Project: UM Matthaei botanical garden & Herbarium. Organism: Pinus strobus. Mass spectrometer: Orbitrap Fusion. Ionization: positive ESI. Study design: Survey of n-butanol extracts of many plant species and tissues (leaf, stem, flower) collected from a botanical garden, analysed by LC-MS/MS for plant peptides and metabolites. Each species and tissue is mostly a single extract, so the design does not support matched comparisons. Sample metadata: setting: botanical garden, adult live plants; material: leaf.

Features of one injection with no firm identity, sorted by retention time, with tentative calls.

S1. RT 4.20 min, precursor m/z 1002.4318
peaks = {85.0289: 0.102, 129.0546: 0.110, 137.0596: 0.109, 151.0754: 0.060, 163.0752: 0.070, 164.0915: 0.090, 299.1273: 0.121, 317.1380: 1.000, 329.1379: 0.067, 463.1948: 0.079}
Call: [2M+NH4]+ of C25H32O10; probably Massonianoside B, COc1cc(C2Oc3c(O)cc(CCCO)cc3C2CO)ccc1OC1OC(C)C(O)C(O)C1O or a near isomer. This ion alone may not settle the call.
Peaks:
85.0289 C4H5O2+
129.0546 C6H9O3+
137.0596 C8H9O2+
151.0754 C9H11O2+
163.0752 C10H11O2+
164.0915 C6H14NO4+
299.1273 C18H19O4+
317.1380 C18H21O5+
329.1379 C19H21O5+
463.1948 C24H31O9+

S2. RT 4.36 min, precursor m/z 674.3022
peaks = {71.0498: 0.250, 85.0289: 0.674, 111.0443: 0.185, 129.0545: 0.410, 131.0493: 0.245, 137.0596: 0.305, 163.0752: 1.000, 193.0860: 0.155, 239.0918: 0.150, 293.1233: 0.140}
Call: Best ion formula, uncertain: C31H48NO15+.
Peaks:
71.0498 C4H7O+
85.0289 C4H5O2+
111.0443 C6H7O2+
129.0545 C6H9O3+
131.0493 C9H7O+
137.0596 C8H9O2+
163.0752 C10H11O2+
193.0860 C11H13O3+
239.0918 C12H15O5+
293.1233 C12H21O8+
Ranked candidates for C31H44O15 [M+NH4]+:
COc1cc(CC(COC2OC(CO)C(O)C(O)C2O)C(COC2OC(CO)C(O)C(O)C2O)Cc2ccc(O)cc2)ccc1O (14%)
something else (86%)

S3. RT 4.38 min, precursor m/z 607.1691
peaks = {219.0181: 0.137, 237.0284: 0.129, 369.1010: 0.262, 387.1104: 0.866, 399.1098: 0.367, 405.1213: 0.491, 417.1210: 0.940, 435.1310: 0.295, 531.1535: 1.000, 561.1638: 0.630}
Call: Best ion formula, uncertain: C28H31O15+. This scan alone may not settle the call.

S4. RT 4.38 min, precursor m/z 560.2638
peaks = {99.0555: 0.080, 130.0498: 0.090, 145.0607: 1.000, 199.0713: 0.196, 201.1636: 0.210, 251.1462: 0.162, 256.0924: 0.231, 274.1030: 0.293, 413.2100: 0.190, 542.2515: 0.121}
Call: Low-mass fragments fit 145.0607 C5H9N2O3+, 130.0498 C5H8NO3+, 99.0555 C4H7N2O+.

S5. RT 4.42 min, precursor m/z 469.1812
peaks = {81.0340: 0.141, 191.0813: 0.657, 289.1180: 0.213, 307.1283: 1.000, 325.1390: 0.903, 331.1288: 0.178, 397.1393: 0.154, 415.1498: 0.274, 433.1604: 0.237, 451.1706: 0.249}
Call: Best ion formula, uncertain: C21H29N2O10+.
Peaks:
81.0340 C5H5O+
191.0813 C10H11N2O2+
289.1180 C15H17N2O4+
307.1283 C15H19N2O5+
325.1390 C15H21N2O6+
331.1288 C17H19N2O5+
397.1393 C21H21N2O6+
415.1498 C21H23N2O7+
433.1604 C21H25N2O8+
451.1706 C21H27N2O9+

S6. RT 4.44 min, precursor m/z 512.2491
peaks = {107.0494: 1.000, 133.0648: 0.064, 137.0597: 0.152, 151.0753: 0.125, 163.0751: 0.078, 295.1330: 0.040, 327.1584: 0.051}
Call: Best ion formula, uncertain: C25H38NO10+.
Peaks:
107.0494 C7H7O+
133.0648 C9H9O+
137.0597 C8H9O2+
151.0753 C9H11O2+
163.0751 C10H11O2+
Ranked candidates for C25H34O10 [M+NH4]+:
COc1cc(CC(CO)C(CO)Cc2ccc(OC3OCC(O)C(O)C3O)c(OC)c2)ccc1O (17%)
COc1cc(CCC(CC(O)C(O)Cc2ccc(O)cc2)OC2OCC(O)C(O)C2O)ccc1O (9%)
OCC1OC(OC(CCCc2ccc(O)cc2)C(O)CCc2ccc(O)c(O)c2)C(O)C(O)C1O (4%)
COc1cc(CCC(COC2OC(CO)C(O)C(O)C2O)Cc2ccc(O)c(OC)c2)ccc1O (4%)
OCC1OC(OC(CCc2ccc(O)c(O)c2)C(O)CCCc2ccc(O)cc2)C(O)C(O)C1O (3%)
something else (63%)

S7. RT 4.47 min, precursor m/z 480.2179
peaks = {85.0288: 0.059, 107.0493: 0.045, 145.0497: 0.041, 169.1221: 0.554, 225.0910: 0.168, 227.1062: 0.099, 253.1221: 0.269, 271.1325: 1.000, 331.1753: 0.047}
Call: Ranked ion formulas (unconfirmed): C31H30NO4+, score 0.61. The first would be C31H29NO4 as [M+H]+. Assuming C31H30NO4+: fragment formulas: 271.1325 C17H19O3+, 253.1221 C17H17O2+, 227.1062 C15H15O2+, 225.0910 C15H13O2+, 169.1221 C10H17O2+, 145.0497 C6H9O4+, 107.0493 C7H7O+, 85.0288 C4H5O2+.

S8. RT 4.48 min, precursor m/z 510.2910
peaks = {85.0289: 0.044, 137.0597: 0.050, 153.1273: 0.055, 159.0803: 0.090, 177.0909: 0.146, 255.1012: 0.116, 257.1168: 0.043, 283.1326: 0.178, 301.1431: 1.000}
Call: Ion formula C23H44NO11+; adduct and structure open. This scan alone may not settle the call. Some main peaks are unassigned, so the spectrum may be mixed.

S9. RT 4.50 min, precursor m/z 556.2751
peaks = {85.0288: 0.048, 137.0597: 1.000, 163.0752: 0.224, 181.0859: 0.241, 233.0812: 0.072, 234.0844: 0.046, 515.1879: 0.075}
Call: Best ion formula, uncertain: C27H42NO11+.
Peaks:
85.0288 C4H5O2+
137.0597 C8H9O2+
163.0752 C10H11O2+
181.0859 C10H13O3+
233.0812 C13H13O4+
Ranked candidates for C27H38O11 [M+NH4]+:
COc1cc(CCC(O)CC(CCc2ccc(O)c(OC)c2)OC2OC(CO)C(O)C(O)C2O)ccc1O (20%)
COc1cc(CCCC(O)C(CCc2ccc(O)c(OC)c2)OC2OC(CO)C(O)C(O)C2O)ccc1O (9%)
COc1cc(CCC(COC2OC(CO)C(O)C(O)C2O)C(CO)Cc2ccc(O)c(OC)c2)ccc1O (8%)
something else (63%)

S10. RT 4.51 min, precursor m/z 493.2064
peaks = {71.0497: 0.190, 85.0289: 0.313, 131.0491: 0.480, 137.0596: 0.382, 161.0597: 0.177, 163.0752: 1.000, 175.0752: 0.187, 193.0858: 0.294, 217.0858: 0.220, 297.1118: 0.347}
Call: Likely formula C25H32O10 ([M+H]+, ion C25H33O10+).
Peaks:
71.0497 C4H7O+
85.0289 C4H5O2+
131.0491 C9H7O+
137.0596 C8H9O2+
161.0597 C10H9O2+
163.0752 C10H11O2+
175.0752 C11H11O2+
193.0858 C11H13O3+
217.0858 C13H13O3+
297.1118 C18H17O4+

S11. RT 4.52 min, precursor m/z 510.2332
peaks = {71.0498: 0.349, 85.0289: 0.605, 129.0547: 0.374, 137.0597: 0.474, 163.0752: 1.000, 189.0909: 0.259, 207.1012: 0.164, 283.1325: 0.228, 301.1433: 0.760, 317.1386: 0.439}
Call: Tentatively Massonianoside B, COc1cc(C2Oc3c(O)cc(CCCO)cc3C2CO)ccc1OC1OC(C)C(O)C(O)C1O or a related isomer (C25H32O10, [M+NH4]+).
Peaks:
71.0498 C4H7O+
85.0289 C4H5O2+
129.0547 C6H9O3+
137.0597 C8H9O2+
163.0752 C10H11O2+
189.0909 C12H13O2+
207.1012 C12H15O3+
283.1325 C18H19O3+
301.1433 C18H21O4+
317.1386 C18H21O5+
Ranked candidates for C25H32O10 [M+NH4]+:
Massonianoside B, COc1cc(C2Oc3c(O)cc(CCCO)cc3C2CO)ccc1OC1OC(C)C(O)C(O)C1O (50%)
COc1cc(C2Oc3cc(CCCO)ccc3OC2COC2OC(C)C(O)C(O)C2O)ccc1O (5%)
COc1cc(C2Oc3c(O)cc(CCCO)cc3C2COC2OC(C)C(O)C(O)C2O)ccc1O (4%)
something else (41%)

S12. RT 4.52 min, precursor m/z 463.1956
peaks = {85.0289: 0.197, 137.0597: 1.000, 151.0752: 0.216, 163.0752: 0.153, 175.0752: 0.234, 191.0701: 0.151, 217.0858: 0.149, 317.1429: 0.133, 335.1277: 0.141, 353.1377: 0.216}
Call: Best ion formula, uncertain: C24H31O9+.
Peaks:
85.0289 C4H5O2+
137.0597 C8H9O2+
151.0752 C9H11O2+
163.0752 C10H11O2+
175.0752 C11H11O2+
191.0701 C11H11O3+
217.0858 C13H13O3+
335.1277 C21H19O4+
353.1377 C21H21O5+

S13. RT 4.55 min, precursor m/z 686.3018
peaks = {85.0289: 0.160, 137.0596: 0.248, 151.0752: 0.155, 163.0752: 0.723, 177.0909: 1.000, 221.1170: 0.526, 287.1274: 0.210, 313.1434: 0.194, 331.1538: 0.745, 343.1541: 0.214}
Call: Tentatively COc1cc(C2Oc3c(OC)cc(CCCOC4OC(CO)C(O)C(O)C4O)cc3C2COC2OC(C)C(O)C(O)C2O)ccc1O or a related isomer (C32H44O15, [M+NH4]+).
Peaks:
85.0289 C4H5O2+
137.0596 C8H9O2+
151.0752 C9H11O2+
163.0752 C10H11O2+
177.0909 C11H13O2+
221.1170 C13H17O3+
287.1274 C17H19O4+
313.1434 C19H21O4+
331.1538 C19H23O5+
343.1541 C20H23O5+
Ranked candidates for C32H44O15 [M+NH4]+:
COc1cc(C2Oc3c(OC)cc(CCCO)cc3C2COC2OC(COC3OC(C)C(O)C(O)C3O)C(O)C(O)C2O)ccc1O (18%)
COc1cc(C2Oc3c(OC)cc(CCCOC4OC(CO)C(O)C(O)C4O)cc3C2COC2OC(C)C(O)C(O)C2O)ccc1O (14%)
COc1cc(C2Oc3c(OC)cc(CCCO)cc3C2COC2OC(CO)C(O)C(O)C2O)ccc1OC1OC(C)C(O)C(O)C1O (in silico) (6%)
something else (62%)

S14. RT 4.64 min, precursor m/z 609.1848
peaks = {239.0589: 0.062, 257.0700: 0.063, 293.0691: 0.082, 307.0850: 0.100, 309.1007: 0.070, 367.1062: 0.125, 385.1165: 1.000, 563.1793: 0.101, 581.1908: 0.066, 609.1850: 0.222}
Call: Best ion formula, uncertain: C28H33O15+. This scan alone may not settle the call.

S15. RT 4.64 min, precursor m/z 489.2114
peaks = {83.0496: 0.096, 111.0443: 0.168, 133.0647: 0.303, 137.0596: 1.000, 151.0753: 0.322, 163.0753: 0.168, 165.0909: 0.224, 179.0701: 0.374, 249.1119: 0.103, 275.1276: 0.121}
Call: Best ion formula, uncertain: C26H33O9+.
Peaks:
83.0496 C5H7O+
111.0443 C6H7O2+
133.0647 C9H9O+
137.0596 C8H9O2+
151.0753 C9H11O2+
163.0753 C10H11O2+
165.0909 C10H13O2+
179.0701 C10H11O3+
249.1119 C14H17O4+
275.1276 C16H19O4+
